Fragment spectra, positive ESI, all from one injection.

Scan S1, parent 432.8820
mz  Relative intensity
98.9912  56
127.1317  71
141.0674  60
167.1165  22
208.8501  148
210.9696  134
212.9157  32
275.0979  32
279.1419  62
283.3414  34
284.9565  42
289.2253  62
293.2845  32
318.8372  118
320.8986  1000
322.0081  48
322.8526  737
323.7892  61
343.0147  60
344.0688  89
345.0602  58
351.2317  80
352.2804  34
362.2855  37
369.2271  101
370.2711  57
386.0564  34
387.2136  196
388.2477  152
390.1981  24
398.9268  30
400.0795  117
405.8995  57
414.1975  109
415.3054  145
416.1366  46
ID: Likely inorganic or metal-containing ion. This scan alone may not settle the call. (p = 0.78). RT 0.1 min.

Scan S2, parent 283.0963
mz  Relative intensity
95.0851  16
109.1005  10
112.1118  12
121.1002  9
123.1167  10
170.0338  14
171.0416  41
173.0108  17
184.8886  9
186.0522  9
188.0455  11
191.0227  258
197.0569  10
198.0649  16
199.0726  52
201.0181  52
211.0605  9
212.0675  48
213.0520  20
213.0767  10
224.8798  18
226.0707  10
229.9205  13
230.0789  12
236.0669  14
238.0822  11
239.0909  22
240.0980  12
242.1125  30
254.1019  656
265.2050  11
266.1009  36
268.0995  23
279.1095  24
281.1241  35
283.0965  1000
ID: Likely metal adduct ion. (p = 0.55). RT 0.2 min.

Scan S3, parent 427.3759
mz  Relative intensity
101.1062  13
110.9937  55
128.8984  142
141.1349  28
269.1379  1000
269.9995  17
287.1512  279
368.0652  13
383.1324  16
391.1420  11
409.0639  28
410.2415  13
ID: Composition C26H51O4+; not identified further. This scan alone may not settle the call. Much of the strong signal is not assigned to this ion. RT 1.7 min.

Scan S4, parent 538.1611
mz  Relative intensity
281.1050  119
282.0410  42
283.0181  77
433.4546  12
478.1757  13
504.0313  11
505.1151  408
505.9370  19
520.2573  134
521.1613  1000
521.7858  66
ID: Formula candidates: C27H28N3O7S+ 0.12. RT 1.9 min.

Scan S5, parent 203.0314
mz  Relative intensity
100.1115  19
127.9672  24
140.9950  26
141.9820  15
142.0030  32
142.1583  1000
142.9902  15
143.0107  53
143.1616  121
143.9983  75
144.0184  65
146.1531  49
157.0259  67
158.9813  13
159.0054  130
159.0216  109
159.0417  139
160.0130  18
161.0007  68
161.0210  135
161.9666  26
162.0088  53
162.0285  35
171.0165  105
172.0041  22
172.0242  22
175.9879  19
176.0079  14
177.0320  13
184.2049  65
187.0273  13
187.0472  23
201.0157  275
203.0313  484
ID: Precursor loses C2H2O to 161.0210, CO2 to 159.0417. RT 2.7 min.

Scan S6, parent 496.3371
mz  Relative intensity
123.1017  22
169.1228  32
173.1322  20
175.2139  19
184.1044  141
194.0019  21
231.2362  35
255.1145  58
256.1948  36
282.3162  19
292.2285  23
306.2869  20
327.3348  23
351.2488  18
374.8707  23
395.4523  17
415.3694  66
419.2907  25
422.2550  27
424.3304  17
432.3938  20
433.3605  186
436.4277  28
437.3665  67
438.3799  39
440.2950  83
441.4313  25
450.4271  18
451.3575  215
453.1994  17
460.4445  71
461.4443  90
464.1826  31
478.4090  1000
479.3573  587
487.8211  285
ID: Ion formula probably C24H51NO7P+. Much of the strong signal is not assigned to this ion. RT 3.2 min.

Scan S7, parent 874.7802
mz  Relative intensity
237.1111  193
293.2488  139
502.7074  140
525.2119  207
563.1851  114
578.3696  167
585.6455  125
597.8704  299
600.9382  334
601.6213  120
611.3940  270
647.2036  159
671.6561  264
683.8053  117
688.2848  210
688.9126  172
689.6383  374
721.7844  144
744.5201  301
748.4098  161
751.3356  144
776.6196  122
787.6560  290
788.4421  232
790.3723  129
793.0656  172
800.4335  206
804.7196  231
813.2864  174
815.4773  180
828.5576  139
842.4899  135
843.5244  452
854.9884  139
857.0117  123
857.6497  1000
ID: Ion formula probably C55H104NO6+. Much of the strong signal is not assigned to this ion. RT 3.4 min.

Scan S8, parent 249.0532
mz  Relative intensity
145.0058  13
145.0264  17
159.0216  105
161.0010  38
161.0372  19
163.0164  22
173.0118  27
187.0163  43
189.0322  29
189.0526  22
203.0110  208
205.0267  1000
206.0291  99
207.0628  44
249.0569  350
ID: Precursor loses C2H6O to 203.0110. Formula candidates: C16H9O3+ 0.88. RT 3.6 min.

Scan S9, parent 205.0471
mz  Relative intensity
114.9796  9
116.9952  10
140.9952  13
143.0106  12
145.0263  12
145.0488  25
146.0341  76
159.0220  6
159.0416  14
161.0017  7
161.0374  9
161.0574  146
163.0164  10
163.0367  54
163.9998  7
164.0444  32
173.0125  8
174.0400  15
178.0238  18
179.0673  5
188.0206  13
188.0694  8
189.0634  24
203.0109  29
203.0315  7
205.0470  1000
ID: Precursor loses C2H2O to 163.0367, CO2 to 161.0574. Formula candidates: C5H10N4O3P+ 0.37. RT 3.7 min.

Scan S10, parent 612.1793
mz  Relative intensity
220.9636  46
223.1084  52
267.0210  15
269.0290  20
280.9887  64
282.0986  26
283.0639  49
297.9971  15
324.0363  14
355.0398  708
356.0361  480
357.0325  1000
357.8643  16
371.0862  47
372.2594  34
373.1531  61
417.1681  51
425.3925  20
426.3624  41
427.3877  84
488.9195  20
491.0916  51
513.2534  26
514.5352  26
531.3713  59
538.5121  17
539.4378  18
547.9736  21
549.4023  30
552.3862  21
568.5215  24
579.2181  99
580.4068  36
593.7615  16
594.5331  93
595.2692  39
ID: Formula candidates: C29H30N3O12+ 0.09. RT 4.5 min.

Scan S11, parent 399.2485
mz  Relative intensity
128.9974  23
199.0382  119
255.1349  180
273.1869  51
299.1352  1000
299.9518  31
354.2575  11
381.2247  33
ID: Composition C18H40O7P+; not identified further. This scan alone may not settle the call. Much of the strong signal is not assigned to this ion. RT 5.1 min.

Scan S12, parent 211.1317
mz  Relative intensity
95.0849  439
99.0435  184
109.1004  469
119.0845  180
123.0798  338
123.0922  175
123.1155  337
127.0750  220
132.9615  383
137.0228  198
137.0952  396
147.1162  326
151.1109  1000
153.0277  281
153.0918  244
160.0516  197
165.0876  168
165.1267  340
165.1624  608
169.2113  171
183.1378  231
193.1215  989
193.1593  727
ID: C12H19O3+; most likely C12H18O3 as [M+H]+. No structure assigned. (p = 0.76). RT 5.2 min.
Assigned peaks: 193.1215 C12H17O2+; 183.1378 C11H19O2+; 165.1267 C11H17O+; 151.1109 C10H15O+; 147.1162 C11H15+; 137.0952 C9H13O+; 127.0750 C7H11O2+; 123.1155 C9H15+; 123.0798 C8H11O+; 119.0845 C9H11+; 109.1004 C8H13+; 99.0435 C5H7O2+; 95.0849 C7H11+

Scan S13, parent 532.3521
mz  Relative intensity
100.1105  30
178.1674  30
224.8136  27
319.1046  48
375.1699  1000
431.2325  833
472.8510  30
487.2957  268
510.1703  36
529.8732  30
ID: Precursor loses C2H7N to 487.2957. Formula candidates: C31H51NO4P+ 0.28. RT 5.2 min.

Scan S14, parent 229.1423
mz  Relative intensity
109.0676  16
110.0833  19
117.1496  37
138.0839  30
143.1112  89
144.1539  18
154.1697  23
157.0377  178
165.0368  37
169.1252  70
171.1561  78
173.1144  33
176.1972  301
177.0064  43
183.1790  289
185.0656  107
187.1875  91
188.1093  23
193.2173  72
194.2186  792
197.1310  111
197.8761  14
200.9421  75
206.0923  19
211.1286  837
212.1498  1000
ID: Ion formula probably C12H21O4+. Another ion of the same compound would help confirm this. Much of the strong signal is not assigned to this ion. RT 5.3 min.

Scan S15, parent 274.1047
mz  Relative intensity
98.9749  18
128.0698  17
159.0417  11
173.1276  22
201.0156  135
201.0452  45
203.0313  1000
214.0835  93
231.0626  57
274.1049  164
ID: Unassigned. RT 6.0 min.

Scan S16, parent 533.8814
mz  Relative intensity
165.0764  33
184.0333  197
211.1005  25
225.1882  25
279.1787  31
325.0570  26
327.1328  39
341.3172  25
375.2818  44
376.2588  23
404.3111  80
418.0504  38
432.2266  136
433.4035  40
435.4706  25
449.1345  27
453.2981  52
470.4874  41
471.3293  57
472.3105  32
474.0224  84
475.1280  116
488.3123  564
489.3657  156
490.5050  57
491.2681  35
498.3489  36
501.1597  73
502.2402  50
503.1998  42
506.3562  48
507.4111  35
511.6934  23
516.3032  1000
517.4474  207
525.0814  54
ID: Likely inorganic or metal-containing ion. This scan alone may not settle the call. (p = 0.78). RT 6.8 min.

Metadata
Organism or sample type: Mus musculus
Instrument: LTQ Orbitrap Velos Pro
Study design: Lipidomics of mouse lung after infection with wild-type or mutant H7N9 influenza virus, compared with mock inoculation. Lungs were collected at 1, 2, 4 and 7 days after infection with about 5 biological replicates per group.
Run details: method: lipidomics LC-MS/MS positive mode, LTQ Orbitrap Velos Pro; time: 1 days; material: lung
Dataset: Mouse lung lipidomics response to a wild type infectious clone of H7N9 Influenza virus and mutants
Keywords: omics, lipidomics, H7N9
